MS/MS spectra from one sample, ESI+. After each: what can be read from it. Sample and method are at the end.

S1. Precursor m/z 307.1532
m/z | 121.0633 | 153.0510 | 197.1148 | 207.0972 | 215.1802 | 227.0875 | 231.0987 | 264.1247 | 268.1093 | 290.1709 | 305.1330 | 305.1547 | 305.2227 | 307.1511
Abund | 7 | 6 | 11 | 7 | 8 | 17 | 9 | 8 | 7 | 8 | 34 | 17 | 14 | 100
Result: Ion formula probably C15H24NaO5+. This spectrum alone may not be enough to confirm it. tR 2.8 min.

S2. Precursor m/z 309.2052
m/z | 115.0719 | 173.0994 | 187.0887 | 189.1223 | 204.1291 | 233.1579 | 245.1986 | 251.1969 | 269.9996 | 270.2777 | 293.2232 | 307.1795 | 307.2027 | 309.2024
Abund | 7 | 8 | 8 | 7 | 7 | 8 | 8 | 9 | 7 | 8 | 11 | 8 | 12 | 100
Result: Ion formula probably C18H29O4+. This scan alone may not settle the call. tR 4.0 min.

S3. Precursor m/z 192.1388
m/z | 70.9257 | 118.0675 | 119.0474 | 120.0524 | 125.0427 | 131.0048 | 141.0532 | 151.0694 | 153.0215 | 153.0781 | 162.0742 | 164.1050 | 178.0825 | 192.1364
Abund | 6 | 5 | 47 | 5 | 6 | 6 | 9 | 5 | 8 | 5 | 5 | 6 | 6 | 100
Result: [M+H]+ of C12H17NO; a weak lead is DEET, CCN(CC)C(=O)c1cccc(C)c1 or something close to it. tR 4.2 min.

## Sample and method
Organism or sample type: Cyanobacteria
Mass spectrometer: maXis
Preparation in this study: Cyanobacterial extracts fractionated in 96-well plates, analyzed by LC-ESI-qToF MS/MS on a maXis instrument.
This injection: method: LC-ESI-qToF MS/MS, maXis
Data set: Cyanobacteria
